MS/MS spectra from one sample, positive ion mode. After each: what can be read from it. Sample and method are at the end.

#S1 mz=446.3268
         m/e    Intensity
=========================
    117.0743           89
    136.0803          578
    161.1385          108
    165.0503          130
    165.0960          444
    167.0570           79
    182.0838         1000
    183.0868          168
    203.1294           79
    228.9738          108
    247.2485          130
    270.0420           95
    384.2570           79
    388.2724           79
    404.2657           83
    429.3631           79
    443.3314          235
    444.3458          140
Ion formula C27H44NO4+; adduct and structure open. Much of the strong signal is not assigned to this ion. It comes off at 411 s.

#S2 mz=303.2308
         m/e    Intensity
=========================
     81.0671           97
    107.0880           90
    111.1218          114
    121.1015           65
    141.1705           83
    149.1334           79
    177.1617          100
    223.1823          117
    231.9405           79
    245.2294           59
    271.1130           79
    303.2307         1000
Ion formula C18H32NaO2+; adduct and structure open. Another ion of the same compound would help confirm this. It comes off at 429 s.

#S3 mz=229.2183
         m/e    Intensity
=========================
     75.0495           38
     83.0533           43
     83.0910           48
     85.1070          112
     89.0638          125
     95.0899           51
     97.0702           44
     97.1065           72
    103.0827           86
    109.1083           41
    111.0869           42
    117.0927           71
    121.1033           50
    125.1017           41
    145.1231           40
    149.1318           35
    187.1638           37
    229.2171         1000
Ion formula probably C14H29O2+. A better scan would help confirm this. It comes off at 411 s.

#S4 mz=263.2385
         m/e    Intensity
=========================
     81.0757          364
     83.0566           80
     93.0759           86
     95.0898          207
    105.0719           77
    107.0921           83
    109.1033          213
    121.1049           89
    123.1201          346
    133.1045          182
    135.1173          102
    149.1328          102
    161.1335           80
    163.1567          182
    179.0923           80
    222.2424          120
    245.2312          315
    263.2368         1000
Ion formula probably C18H31O+. Much of the strong signal is not assigned to this ion. It comes off at 429 s.

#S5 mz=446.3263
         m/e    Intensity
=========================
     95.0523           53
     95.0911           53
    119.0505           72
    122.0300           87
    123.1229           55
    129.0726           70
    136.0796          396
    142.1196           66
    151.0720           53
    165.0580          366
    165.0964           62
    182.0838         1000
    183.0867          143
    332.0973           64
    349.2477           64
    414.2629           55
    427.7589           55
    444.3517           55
Ion formula C27H44NO4+; adduct and structure open. Much of the strong signal is not assigned to this ion. It comes off at 415 s.

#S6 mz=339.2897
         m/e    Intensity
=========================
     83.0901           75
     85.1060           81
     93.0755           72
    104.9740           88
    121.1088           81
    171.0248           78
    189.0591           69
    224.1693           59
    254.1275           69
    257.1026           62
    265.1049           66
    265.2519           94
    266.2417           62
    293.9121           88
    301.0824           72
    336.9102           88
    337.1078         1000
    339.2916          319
Ion formula C21H39O3+; adduct and structure open. A better scan would help confirm this. Much of the strong signal is not assigned to this ion. It comes off at 426 s.

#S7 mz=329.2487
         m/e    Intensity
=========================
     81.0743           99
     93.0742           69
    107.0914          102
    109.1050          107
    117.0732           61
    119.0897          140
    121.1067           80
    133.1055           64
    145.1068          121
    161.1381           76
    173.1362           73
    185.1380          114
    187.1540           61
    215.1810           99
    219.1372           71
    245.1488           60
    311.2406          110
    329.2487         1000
Ion formula C22H33O2+; adduct and structure open. It comes off at 421 s.

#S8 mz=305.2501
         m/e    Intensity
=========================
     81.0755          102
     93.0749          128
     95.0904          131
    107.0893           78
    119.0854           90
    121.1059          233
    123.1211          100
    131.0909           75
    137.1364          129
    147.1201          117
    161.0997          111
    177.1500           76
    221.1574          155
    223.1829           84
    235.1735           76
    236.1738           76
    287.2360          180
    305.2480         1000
Ion formula probably C20H33O2+. Much of the strong signal is not assigned to this ion. It comes off at 426 s.

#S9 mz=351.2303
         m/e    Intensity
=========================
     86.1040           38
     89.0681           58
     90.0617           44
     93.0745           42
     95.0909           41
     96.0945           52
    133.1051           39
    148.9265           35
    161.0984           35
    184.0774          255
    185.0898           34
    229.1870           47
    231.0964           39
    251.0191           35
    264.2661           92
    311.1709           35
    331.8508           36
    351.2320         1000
Ion formula C22H32NaO2+; adduct and structure open. Another ion of the same compound would help confirm this. It comes off at 421 s.

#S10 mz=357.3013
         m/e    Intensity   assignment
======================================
     83.0903           82
     95.0903           63
     97.1059          141
    107.0896          134
    109.1056           93
    121.1034          190
    123.1194           60
    135.1204          146
    149.1341           86
    151.1517          116
    167.1451           62
    191.1809           79    C14H23+
    247.2428          294    C18H31+
    265.2534         1000 C18H33O+ loss of C3H8O3
    266.2639          152
    339.2879          563 C21H39O3+ loss of H2O
    340.2926          120
    357.2978          166 C21H41O4+ precursor
Likely formula C21H40O4 ([M+H]+, ion C21H41O4+). It comes off at 431 s.

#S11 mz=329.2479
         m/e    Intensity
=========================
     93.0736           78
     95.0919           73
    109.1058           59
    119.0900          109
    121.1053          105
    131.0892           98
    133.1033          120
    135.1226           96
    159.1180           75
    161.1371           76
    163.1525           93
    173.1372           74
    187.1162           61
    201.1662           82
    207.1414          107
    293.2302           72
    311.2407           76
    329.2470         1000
Ion formula C22H33O2+; adduct and structure open. It comes off at 422 s.

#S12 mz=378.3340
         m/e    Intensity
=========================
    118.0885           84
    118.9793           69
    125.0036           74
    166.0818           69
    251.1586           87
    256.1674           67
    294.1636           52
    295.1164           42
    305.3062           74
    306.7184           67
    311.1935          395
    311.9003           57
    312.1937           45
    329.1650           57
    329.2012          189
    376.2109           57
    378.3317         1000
Ion formula C22H45NNaO2+; adduct and structure open. Another ion of the same compound would help confirm this. It comes off at 419 s.

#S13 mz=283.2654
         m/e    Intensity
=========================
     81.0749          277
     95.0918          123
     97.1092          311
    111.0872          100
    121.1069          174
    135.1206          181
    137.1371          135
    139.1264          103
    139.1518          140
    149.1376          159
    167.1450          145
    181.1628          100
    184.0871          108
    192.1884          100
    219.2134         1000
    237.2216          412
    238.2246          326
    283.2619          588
Ion formula probably C18H35O2+. A better scan would help confirm this. Much of the strong signal is not assigned to this ion. It comes off at 412 s.

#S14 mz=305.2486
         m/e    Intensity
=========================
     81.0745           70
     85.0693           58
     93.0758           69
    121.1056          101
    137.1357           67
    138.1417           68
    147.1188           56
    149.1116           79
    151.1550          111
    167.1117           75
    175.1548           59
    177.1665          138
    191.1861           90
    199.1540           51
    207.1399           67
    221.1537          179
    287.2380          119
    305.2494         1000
A weak lead: FA 20:4, C20H32O2, [M+H]+. It comes off at 427 s.

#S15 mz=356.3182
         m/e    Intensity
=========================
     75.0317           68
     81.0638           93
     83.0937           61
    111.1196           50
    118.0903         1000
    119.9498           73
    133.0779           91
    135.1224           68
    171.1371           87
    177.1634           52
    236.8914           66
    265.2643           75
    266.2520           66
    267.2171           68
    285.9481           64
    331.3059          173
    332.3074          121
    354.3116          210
Ion formula probably C21H42NO3+. Much of the strong signal is not assigned to this ion. It comes off at 435 s.

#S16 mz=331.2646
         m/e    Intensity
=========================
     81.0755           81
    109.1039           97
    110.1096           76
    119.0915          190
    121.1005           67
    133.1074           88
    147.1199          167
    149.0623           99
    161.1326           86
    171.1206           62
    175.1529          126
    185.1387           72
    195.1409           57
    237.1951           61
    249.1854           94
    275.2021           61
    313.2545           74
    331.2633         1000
Ion formula probably C22H35O2+. It comes off at 433 s.

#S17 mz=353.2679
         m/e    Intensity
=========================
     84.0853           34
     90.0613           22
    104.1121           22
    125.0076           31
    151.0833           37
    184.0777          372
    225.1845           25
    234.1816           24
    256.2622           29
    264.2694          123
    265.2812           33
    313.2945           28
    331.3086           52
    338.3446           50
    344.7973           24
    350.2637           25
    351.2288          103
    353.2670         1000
Ion formula probably C21H37O4+. A better scan would help confirm this. It comes off at 423 s.

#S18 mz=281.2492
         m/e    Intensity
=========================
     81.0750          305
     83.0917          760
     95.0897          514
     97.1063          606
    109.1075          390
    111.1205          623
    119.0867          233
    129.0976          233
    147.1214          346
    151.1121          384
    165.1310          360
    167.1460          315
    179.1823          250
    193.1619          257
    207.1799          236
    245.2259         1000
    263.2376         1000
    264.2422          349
Ion formula C18H33O2+; adduct and structure open. A better scan would help confirm this. Much of the strong signal is not assigned to this ion. It comes off at 429 s.

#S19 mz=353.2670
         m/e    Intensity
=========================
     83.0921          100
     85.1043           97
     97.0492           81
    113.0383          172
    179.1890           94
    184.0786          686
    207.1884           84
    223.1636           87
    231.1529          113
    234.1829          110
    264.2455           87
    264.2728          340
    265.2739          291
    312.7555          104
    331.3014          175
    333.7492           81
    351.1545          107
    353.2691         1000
Ion formula probably C21H37O4+. A better scan would help confirm this. Much of the strong signal is not assigned to this ion. It comes off at 416 s.

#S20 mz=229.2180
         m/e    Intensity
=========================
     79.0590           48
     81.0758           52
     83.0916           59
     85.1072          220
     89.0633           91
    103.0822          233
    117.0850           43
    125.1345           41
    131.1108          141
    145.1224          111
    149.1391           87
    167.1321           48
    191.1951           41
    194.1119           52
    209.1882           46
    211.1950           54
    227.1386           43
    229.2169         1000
Ion formula C14H29O2+; adduct and structure open. A better scan would help confirm this. It comes off at 409 s.

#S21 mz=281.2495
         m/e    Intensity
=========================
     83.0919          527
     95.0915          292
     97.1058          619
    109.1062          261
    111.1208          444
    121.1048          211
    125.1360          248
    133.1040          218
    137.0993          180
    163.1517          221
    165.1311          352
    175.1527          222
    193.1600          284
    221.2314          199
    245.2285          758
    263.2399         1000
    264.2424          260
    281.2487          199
Ion formula C18H33O2+; adduct and structure open. A better scan would help confirm this. Much of the strong signal is not assigned to this ion. It comes off at 430 s.

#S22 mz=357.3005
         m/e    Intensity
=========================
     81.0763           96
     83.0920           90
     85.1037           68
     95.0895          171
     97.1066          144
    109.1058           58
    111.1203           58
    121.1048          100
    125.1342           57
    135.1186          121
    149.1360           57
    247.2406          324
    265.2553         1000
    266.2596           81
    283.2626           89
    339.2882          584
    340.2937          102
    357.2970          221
Ion formula C21H41O4+; adduct and structure open. A better scan would help confirm this. Much of the strong signal is not assigned to this ion. It comes off at 426 s.

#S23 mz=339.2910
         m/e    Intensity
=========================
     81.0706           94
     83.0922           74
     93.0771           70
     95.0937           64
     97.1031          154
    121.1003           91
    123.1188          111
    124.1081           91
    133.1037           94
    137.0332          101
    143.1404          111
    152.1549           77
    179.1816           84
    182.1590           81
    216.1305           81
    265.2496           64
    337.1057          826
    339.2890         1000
Ion formula C21H39O3+; adduct and structure open. A better scan would help confirm this. It comes off at 425 s.

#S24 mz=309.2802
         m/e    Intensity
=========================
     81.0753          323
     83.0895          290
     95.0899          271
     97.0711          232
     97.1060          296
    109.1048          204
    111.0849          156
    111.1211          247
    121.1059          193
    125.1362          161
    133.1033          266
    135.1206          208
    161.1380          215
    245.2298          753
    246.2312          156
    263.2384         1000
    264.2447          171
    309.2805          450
Ion formula C20H37O2+; adduct and structure open. A better scan would help confirm this. Much of the strong signal is not assigned to this ion. It comes off at 428 s.

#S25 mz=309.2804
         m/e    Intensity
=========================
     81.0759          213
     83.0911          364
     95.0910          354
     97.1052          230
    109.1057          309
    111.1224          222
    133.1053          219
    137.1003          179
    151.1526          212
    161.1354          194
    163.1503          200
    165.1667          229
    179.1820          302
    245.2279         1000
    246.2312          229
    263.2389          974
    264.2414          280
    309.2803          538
Ion formula C20H37O2+; adduct and structure open. A better scan would help confirm this. Much of the strong signal is not assigned to this ion. It comes off at 429 s.

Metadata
Species: Homo sapiens
Acquired on: impact
Clinical group: healthy
Time: day 6
Method: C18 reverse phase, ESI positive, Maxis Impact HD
Material: feces
Extract: ethanol-water (9:1)
Dataset: Malawi Legume Study
